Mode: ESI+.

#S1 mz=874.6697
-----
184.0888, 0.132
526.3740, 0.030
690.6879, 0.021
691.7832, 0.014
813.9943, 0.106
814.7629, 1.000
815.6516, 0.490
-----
Ion formula probably C52H93NO7P+. This scan alone may not settle the call. Some main peaks are unassigned, so the spectrum may be mixed. Retention 22.9 min.

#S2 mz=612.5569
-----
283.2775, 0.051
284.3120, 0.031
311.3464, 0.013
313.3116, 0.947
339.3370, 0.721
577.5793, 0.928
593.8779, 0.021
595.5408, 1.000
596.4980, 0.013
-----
Ion formula probably C37H74NO5+. Retention 23.3 min.

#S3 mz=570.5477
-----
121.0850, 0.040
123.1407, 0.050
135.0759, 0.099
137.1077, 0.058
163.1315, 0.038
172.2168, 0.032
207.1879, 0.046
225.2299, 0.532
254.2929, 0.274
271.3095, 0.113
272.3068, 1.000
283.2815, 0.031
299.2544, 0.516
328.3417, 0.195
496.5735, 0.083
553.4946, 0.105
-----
Ion formula probably C35H72NO4+. This scan alone may not settle the call. Retention 22.7 min.

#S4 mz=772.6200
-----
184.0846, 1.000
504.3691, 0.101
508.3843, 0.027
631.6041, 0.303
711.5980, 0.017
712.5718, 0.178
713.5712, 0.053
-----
Ion formula probably C44H87NO7P+. This scan alone may not settle the call. Retention 22.7 min.

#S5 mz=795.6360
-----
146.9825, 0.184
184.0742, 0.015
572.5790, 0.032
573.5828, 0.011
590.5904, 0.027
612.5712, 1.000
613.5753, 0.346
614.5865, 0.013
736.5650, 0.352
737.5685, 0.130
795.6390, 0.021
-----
C44H89N2NaO6P+; most likely C44H89N2O6P as [M+Na]+. No structure assigned. Likely class: Sphingolipids. Retention 22.6 min.
Annotated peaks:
  146.9825 = C2H5NaO4P+
  736.5650 = C41H80NNaO6P+ loss of C3H9N
  795.6390 = C44H89N2NaO6P+ (precursor)

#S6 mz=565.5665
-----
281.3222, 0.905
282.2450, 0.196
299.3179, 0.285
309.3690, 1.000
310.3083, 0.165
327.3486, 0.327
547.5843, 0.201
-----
Ion formula C36H73N2O2+; adduct and structure open. This scan alone may not settle the call. Retention 22.8 min.

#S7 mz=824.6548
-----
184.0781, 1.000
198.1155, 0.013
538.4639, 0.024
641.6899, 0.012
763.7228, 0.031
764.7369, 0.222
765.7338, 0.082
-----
Ion formula probably C48H91NO7P+. Some main peaks are unassigned, so the spectrum may be mixed. Retention 22.9 min.

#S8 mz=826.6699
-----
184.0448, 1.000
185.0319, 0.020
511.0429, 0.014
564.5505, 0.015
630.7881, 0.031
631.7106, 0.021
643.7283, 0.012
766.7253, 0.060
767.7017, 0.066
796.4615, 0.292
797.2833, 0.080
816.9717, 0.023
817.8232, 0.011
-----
Ion formula probably C48H93NO7P+. Retention 23.1 min.

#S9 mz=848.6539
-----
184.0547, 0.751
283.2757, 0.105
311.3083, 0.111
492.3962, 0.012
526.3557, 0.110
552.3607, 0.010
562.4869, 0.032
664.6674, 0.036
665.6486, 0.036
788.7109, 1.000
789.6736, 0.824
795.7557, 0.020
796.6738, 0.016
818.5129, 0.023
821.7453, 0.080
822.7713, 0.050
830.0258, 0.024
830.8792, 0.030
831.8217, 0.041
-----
Ion formula probably C50H91NO7P+. This scan alone may not settle the call. Some main peaks are unassigned, so the spectrum may be mixed. Retention 22.8 min.

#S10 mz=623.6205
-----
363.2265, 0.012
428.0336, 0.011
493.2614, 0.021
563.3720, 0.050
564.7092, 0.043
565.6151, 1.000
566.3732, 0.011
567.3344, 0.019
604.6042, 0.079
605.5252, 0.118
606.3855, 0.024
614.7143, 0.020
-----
Likely inorganic or metal-containing ion. This scan alone may not settle the call. Retention 22.8 min.

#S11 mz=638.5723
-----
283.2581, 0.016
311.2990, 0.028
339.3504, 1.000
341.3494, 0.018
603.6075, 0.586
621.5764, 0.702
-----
Likely inorganic or metal-containing ion. Retention 23.3 min.

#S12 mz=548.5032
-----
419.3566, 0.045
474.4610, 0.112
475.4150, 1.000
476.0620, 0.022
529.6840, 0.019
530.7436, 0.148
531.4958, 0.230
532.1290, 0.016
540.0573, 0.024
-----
[M+NH4]+ of C35H62O3; probably Irganox 1076, CCCCCCCCCCCCCCCCCCOC(=O)CCc1cc(C(C)(C)C)c(O)c(C(C)(C)C)c1 or a near isomer. Likely class: Fatty Acyls. This scan alone may not settle the call. Retention 23.4 min.
Annotated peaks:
  475.4150 = C31H55O3+ loss of C4H11N
Structure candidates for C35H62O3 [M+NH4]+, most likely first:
  35% Irganox 1076, CCCCCCCCCCCCCCCCCCOC(=O)CCc1cc(C(C)(C)C)c(O)c(C(C)(C)C)c1
  11% docosyl 3-(3-tert-butyl-4-hydroxyphenyl)propanoate, CCCCCCCCCCCCCCCCCCCCCCOC(=O)CCc1ccc(O)c(C(C)(C)C)c1
  6% hexacosyl 3-(4-hydroxyphenyl)propanoate, CCCCCCCCCCCCCCCCCCCCCCCCCCOC(=O)CCc1ccc(O)cc1
  4% CCCCCCCCCCCCCCC(CCC)OC(=O)CCc1cc(C(C)(C)C)c(O)c(C(C)(C)C)c1
  3% CCCCCCCCCCCC(CCCCCC)OC(=O)CCc1cc(C(C)(C)C)c(O)c(C(C)(C)C)c1
  41% none of these

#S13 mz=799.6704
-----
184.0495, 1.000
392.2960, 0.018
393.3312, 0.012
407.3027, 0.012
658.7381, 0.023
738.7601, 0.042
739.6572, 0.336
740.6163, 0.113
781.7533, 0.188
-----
Probably SM 41:2;O2, C46H91N2O6P, as [M+H]+. This scan alone may not settle the call. Retention 23.0 min.

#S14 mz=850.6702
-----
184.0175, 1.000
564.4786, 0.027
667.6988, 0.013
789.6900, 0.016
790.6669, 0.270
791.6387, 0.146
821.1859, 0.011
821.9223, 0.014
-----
Ion formula probably C50H93NO7P+. This scan alone may not settle the call. Retention 23.0 min.

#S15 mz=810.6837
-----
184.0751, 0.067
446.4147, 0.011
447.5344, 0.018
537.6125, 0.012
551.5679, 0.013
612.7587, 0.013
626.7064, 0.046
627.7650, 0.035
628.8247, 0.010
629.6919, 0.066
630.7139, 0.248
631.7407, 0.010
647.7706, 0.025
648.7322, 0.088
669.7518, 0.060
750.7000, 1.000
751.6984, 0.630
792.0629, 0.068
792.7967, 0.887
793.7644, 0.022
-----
Ion formula C48H92NO8+; adduct and structure open. This scan alone may not settle the call. Retention 23.5 min.

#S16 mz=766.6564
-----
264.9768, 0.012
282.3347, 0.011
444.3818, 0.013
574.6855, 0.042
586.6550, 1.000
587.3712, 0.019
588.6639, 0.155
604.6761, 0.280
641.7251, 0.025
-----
Ion formula C46H88NO7+; adduct and structure open. This scan alone may not settle the call. Retention 23.5 min.

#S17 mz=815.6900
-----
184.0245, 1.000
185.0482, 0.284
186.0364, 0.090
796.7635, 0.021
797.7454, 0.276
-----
Ion formula probably C47H94N2O6P+. What was isolated is the M+2 isotope of that ion. Retention 23.4 min.

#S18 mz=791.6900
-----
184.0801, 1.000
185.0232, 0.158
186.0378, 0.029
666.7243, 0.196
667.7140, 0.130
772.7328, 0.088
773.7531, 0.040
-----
Ion formula probably C45H94N2O6P+. What was isolated is the M+2 isotope of that ion. Retention 23.6 min.

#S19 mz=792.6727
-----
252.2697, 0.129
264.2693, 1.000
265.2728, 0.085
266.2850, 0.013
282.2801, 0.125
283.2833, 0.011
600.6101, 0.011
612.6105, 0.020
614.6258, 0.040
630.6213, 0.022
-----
Probably HexCer 42:2;O2, C48H91NO8, as [M+H-H2O]+. Retention 23.4 min.
Annotated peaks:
  252.2697 = C17H34N+
  264.2693 = C18H34N+
  282.2801 = C18H36NO+
  614.6258 = C42H80NO+

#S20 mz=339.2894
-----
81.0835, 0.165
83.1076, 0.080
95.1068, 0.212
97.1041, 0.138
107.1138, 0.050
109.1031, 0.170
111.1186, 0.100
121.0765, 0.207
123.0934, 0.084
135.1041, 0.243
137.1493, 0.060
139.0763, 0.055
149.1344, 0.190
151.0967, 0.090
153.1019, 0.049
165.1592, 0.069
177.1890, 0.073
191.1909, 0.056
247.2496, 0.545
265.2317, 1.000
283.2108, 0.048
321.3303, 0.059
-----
Small ions: 139.0763 C8H11O2+, 121.0765 C7H9N2+. Retention 23.3 min.

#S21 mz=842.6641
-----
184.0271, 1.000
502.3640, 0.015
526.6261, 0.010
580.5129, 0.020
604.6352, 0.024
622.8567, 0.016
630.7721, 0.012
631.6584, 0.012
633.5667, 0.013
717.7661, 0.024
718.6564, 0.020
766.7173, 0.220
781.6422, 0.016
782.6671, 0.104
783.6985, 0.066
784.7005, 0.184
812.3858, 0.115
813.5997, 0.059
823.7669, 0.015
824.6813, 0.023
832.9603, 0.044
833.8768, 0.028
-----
Ion formula probably C48H93NO8P+. This scan alone may not settle the call. Retention 23.5 min.

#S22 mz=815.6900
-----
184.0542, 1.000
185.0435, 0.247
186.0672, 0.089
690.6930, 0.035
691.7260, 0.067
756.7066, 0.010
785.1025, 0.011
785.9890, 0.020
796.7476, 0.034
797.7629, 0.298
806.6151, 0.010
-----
Ion formula probably C47H94N2O6P+. What was isolated is the M+2 isotope of that ion. Retention 23.0 min.

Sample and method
Sample origin: Homo sapiens
MS platform: LTQ Velos ETD
Method: LC-MS/MS lipidomics positive mode
Clinical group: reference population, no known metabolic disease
Material: blood plasma
Project: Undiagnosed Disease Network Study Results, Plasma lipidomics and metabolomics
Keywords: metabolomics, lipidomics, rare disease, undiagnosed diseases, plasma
